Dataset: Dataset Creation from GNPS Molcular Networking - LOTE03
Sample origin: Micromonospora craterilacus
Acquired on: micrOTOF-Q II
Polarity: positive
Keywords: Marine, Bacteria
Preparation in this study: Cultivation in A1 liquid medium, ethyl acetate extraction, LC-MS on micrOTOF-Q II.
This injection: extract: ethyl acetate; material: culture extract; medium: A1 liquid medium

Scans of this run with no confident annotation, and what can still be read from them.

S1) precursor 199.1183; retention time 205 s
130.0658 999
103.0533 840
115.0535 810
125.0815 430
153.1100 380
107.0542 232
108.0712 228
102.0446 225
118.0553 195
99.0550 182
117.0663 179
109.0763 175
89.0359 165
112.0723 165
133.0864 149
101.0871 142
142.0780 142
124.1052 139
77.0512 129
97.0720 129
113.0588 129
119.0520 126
Not annotated.

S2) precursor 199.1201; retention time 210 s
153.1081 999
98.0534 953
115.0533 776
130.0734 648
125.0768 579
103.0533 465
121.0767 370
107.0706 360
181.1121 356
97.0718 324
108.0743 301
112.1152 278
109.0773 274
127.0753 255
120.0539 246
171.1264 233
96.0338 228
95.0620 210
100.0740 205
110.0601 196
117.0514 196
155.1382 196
Fragments with one fitting formula: 109.0773 C6H9N2+, 95.0620 C5H7N2+.

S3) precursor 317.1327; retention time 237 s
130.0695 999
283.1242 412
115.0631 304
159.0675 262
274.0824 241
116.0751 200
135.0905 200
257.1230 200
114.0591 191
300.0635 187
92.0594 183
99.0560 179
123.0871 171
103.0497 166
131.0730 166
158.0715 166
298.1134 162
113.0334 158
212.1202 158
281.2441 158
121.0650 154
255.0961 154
Fragments with one fitting formula: 113.0334 C4H5N2O2+, 99.0560 C4H7N2O+. Tentative formulas, best first: C17H21N2O2S+, score 0.28.

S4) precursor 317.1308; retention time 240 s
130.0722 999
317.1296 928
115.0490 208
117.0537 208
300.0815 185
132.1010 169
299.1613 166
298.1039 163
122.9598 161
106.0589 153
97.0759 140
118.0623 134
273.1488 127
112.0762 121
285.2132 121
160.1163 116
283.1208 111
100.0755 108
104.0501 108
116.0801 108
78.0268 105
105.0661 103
Fragments with one fitting formula: 117.0537 C5H9O3+, 116.0801 C4H10N3O+, 115.0490 C4H7N2O2+, 104.0501 C7H6N+.

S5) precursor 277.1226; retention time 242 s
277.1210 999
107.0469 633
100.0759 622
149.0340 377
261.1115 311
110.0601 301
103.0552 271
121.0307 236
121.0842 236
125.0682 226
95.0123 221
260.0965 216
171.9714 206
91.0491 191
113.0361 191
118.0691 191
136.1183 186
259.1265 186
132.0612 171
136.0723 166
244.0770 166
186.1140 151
Losses from the precursor: NH3 to 260.0965. Tentative formulas, best first: C11H21N2O4S+, score 0.59. Top candidate: [M+H]+ of C11H20N2O4S. If C11H21N2O4S+: assigned ions: 260.0965 C11H18NO4S+, 186.1140 C9H16NO3+, 149.0340 C7H5N2O2+, 121.0842 C5H13O3+, 121.0307 C4H9O2S+, 118.0691 C5H12NS+, 113.0361 C4H5N2O2+, 110.0601 C6H8NO+, 107.0469 C2H7N2O3+, 103.0552 C8H7+, 100.0759 C5H10NO+, 95.0123 C5H3O2+, 91.0491 C2H7N2O2+.

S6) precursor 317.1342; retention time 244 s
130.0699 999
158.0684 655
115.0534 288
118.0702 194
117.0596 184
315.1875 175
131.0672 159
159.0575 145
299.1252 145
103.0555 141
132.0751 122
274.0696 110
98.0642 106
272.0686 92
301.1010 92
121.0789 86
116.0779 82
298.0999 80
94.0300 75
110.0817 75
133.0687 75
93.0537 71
Losses from the precursor: H2O to 299.1252. Fragments with one fitting formula: 93.0537 C3H9O3+.

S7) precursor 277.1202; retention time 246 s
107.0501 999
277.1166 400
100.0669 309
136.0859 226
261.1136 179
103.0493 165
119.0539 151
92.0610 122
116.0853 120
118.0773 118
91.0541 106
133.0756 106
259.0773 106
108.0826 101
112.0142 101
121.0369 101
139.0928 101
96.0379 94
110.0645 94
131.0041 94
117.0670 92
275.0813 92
Tentative composition C14H17N2O4+. A better scan would help confirm this.
Peaks: 277.1166: C14H17N2O4+ (precursor); 133.0756: C8H9N2+ loss of C6H8O4; 117.0670: C4H9N2O2+ loss of C10H8O2; 108.0826: C7H10N+ loss of C7H7NO4; 107.0501: C7H7O+ loss of C7H10N2O3; 103.0493: C3H7N2O2+ loss of C11H10O2; 91.0541: C7H7+ loss of C7H10N2O4

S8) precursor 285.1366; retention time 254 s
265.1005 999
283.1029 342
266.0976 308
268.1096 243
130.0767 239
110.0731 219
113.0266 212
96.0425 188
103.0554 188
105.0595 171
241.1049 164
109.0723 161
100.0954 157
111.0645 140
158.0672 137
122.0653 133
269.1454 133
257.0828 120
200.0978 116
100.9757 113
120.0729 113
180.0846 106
Tentative composition C15H17N4O2+. A better scan would help confirm this.
